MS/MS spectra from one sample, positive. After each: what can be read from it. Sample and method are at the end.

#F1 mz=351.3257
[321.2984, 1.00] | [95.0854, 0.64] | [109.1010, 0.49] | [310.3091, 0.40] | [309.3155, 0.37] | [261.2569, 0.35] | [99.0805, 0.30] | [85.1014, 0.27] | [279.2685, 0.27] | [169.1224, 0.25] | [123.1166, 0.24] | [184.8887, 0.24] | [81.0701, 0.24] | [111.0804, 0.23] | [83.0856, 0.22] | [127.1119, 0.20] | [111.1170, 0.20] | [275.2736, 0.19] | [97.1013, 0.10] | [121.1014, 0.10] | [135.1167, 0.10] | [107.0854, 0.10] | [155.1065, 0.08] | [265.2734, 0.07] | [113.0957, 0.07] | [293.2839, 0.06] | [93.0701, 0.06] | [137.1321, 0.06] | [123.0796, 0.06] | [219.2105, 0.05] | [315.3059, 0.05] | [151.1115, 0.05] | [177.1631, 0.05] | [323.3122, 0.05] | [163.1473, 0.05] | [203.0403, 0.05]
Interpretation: The ion is C23H43O2+. A better scan would help confirm this. Observed at 7.1 min.
Assigned peaks: 309.3155: C21H41O+ (C2H2O lost); 293.2839: C20H37O+ (C3H6O lost); 279.2685: C19H35O+ (C4H8O lost); 275.2736: C20H35+ (C3H8O2 lost); 261.2569: C19H33+ (C4H10O2 lost); 219.2105: C16H27+; 177.1631: C13H21+; 169.1224: C10H17O2+; 163.1473: C12H19+; 155.1065: C9H15O2+; 151.1115: C10H15O+; 137.1321: C10H17+; 135.1167: C10H15+; 127.1119: C8H15O+; 123.1166: C9H15+; 123.0796: C8H11O+; 121.1014: C9H13+; 113.0957: C7H13O+; 111.1170: C8H15+; 111.0804: C7H11O+; 109.1010: C8H13+; 107.0854: C8H11+; 99.0805: C6H11O+; 97.1013: C7H13+; 95.0854: C7H11+; 93.0701: C7H9+; 85.1014: C6H13+; 83.0856: C6H11+; 81.0701: C6H9+

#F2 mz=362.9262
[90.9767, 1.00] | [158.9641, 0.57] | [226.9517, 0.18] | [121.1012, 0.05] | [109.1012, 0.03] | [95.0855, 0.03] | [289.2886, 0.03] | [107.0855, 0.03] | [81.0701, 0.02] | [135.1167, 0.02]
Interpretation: Reads as inorganic or metal-containing ion. Observed at 7.1 min.

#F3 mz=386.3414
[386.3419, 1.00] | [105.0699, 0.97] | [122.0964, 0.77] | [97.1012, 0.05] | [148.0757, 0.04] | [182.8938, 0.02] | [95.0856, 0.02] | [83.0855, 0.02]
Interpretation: A weak lead: FA 18:1 amide of phenethylamine, C26H43NO, [M+H]+. Observed at 7.1 min.
Assigned peaks: 386.3419: precursor; 148.0757: C9H10NO+; 122.0964: C8H12N+; 105.0699: C8H9+; 97.1012: C7H13+

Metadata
Organism: Homo sapiens
Mass spectrometer: Q Exactive
This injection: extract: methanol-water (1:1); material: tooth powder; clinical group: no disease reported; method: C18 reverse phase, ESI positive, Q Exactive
Data set: phase2 1000 teeth
Tags: Teeth, Stains
MassIVE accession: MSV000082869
